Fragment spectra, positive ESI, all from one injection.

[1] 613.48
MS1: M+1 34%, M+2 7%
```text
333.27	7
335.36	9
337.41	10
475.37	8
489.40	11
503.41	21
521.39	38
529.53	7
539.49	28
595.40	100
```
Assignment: Ion formula probably C39H65O5+. The call may need more than this one scan. Retention time: 42.9 min. CE 35.

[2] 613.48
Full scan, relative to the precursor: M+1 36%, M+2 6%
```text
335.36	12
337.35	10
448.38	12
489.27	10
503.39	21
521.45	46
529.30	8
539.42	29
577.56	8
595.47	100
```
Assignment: Ion formula probably C39H65O5+. Retention time: 42.5 min. CE 35.

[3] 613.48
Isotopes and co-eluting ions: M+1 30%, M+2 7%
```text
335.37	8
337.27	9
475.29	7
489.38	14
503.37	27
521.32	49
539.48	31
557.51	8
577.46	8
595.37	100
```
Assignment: Ion formula probably C39H65O5+. The call may need more than this one scan. Retention time: 42.8 min. CE 35.

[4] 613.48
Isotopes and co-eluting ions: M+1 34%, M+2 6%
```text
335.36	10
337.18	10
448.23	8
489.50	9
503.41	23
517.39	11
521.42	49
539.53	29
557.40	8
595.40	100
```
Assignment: Ion formula probably C39H65O5+. The call may need more than this one scan. Retention time: 42.5 min. CE 35.

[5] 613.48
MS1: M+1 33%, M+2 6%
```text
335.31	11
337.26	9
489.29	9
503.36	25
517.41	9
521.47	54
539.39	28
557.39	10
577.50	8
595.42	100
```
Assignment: Ion formula probably C39H65O5+. The call may need more than this one scan. Retention time: 42.9 min. CE 35.

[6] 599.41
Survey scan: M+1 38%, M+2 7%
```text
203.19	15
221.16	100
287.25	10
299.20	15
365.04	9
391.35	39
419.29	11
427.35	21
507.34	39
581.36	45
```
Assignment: Ion formula probably C40H55O4+. The call may need more than this one scan. Retention time: 40.1 min. CE 35.

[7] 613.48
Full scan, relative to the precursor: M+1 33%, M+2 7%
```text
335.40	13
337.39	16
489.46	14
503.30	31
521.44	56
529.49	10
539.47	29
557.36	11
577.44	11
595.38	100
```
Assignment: Ion formula probably C39H65O5+. The call may need more than this one scan. Retention time: 42.8 min. CE 35.

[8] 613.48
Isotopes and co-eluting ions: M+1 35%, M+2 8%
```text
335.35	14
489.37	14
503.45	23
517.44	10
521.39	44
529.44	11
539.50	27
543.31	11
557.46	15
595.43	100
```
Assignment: Ion formula probably C39H65O5+. The call may need more than this one scan. Retention time: 42.6 min. CE 35.

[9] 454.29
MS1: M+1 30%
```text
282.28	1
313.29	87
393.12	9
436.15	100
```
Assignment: Ion formula probably C21H45NO7P+. The call may need more than this one scan. Retention time: 41.8 min. CE 35.

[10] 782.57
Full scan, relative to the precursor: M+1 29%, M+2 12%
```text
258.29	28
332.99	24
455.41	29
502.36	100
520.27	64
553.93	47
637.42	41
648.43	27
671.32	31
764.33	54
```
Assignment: Ion formula probably C44H81NO8P+. The call may need more than this one scan. Retention time: 41.2 min. CE 35.

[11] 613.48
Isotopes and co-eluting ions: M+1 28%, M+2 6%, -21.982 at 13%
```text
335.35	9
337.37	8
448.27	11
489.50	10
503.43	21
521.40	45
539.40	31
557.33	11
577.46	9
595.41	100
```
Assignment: Ion formula probably C39H65O5+. The call may need more than this one scan. Retention time: 42.3 min. CE 35.

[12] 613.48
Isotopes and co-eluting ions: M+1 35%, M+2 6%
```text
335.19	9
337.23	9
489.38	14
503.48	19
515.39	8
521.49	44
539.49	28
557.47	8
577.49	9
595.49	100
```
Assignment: Ion formula probably C39H65O5+. The call may need more than this one scan. Retention time: 42.6 min. CE 35.

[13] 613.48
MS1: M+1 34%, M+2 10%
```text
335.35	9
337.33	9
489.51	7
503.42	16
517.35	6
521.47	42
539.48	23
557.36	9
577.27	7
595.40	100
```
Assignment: Ion formula probably C39H65O5+. The call may need more than this one scan. Retention time: 42.7 min. CE 35.

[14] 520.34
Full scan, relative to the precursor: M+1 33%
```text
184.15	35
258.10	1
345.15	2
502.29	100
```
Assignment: Ion formula probably C26H51NO7P+. The call may need more than this one scan. Retention time: 40.9 min. CE 35.

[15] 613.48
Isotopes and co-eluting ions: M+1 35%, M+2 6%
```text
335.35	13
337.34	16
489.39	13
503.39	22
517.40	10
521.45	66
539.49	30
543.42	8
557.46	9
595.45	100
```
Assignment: Ion formula probably C39H65O5+. The call may need more than this one scan. Retention time: 42.9 min. CE 35.

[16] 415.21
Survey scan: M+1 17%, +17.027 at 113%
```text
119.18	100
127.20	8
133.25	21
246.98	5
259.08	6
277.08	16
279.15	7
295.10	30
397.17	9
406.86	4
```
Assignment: Ion formula probably C24H31O6+. The call may need more than this one scan. Retention time: 40.3 min. CE 35.

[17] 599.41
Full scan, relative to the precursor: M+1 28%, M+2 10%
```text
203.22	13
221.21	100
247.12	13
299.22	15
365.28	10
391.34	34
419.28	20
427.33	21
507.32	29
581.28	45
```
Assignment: Ion formula probably C40H55O4+. The call may need more than this one scan. Retention time: 40.4 min. CE 35.

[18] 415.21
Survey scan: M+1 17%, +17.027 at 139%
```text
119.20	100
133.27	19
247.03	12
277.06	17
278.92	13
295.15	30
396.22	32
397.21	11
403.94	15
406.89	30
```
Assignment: Ion formula probably C24H31O6+. The call may need more than this one scan. Retention time: 40.4 min. CE 35.

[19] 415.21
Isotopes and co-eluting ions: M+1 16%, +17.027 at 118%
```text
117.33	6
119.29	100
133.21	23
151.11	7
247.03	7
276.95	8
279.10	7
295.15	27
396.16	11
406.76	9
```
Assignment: Ion formula probably C24H31O6+. The call may need more than this one scan. Retention time: 40.3 min. CE 35.

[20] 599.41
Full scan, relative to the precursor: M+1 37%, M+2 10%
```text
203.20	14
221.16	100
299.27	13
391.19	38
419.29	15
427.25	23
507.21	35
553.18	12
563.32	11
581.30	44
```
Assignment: Ion formula probably C40H55O4+. The call may need more than this one scan. Retention time: 40.5 min. CE 35.

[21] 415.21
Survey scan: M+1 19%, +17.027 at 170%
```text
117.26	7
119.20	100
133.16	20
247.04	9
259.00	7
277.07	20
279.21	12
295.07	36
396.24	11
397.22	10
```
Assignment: Ion formula probably C24H31O6+. The call may need more than this one scan. Retention time: 40.2 min. CE 35.

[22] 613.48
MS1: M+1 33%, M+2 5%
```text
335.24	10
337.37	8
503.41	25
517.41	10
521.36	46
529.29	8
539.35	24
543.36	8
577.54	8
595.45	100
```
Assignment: Ion formula probably C39H65O5+. The call may need more than this one scan. Retention time: 42.7 min. CE 35.

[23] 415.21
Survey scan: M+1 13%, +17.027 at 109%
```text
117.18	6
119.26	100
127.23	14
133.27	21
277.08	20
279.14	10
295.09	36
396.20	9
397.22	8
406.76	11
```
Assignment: Ion formula probably C24H31O6+. The call may need more than this one scan. Retention time: 40.2 min. CE 35.

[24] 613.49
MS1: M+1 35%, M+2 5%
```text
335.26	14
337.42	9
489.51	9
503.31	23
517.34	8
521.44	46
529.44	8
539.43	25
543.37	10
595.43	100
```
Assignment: Ion formula probably C39H65O5+. The call may need more than this one scan. Retention time: 42.7 min. CE 35.

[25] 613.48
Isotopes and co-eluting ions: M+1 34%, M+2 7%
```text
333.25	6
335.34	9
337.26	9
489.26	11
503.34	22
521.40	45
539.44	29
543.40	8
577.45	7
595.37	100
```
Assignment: Ion formula probably C39H65O5+. The call may need more than this one scan. Retention time: 42.8 min. CE 35.

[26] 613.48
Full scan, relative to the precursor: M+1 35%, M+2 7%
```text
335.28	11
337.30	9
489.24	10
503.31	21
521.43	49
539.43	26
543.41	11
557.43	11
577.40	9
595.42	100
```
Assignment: Ion formula probably C39H65O5+. The call may need more than this one scan. Retention time: 43.0 min. CE 35.

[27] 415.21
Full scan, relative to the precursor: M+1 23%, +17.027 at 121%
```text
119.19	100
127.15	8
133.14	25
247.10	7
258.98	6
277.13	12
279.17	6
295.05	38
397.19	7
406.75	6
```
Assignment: Ion formula probably C24H31O6+. The call may need more than this one scan. Retention time: 40.2 min. CE 35.

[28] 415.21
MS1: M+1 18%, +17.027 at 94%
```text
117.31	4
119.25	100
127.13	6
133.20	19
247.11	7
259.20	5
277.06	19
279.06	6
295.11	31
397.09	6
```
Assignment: Ion formula probably C24H31O6+. The call may need more than this one scan. Retention time: 40.3 min. CE 35.

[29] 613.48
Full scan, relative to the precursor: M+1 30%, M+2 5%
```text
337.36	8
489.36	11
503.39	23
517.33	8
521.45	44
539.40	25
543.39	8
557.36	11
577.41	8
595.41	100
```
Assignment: Ion formula probably C39H65O5+. The call may need more than this one scan. Retention time: 42.5 min. CE 35.

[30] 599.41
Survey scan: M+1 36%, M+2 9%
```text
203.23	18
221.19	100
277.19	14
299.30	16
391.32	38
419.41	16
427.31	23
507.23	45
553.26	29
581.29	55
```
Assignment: Ion formula probably C40H55O4+. The call may need more than this one scan. Retention time: 40.5 min. CE 35.

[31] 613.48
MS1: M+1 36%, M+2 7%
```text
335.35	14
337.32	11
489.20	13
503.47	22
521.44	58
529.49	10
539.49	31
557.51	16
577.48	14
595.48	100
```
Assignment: Ion formula probably C39H65O5+. The call may need more than this one scan. Retention time: 42.6 min. CE 35.

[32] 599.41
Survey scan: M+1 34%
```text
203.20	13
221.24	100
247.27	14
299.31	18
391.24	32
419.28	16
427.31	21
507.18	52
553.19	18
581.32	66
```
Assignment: Ion formula probably C40H55O4+. The call may need more than this one scan. Retention time: 40.6 min. CE 35.

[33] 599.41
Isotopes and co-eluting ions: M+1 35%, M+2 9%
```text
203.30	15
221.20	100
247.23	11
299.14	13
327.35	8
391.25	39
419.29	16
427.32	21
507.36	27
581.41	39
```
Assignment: Ion formula probably C40H55O4+. The call may need more than this one scan. Retention time: 40.4 min. CE 35.

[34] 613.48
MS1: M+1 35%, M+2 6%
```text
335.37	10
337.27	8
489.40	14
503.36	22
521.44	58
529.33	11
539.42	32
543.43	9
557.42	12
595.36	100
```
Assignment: Ion formula probably C39H65O5+. The call may need more than this one scan. Retention time: 42.4 min. CE 35.

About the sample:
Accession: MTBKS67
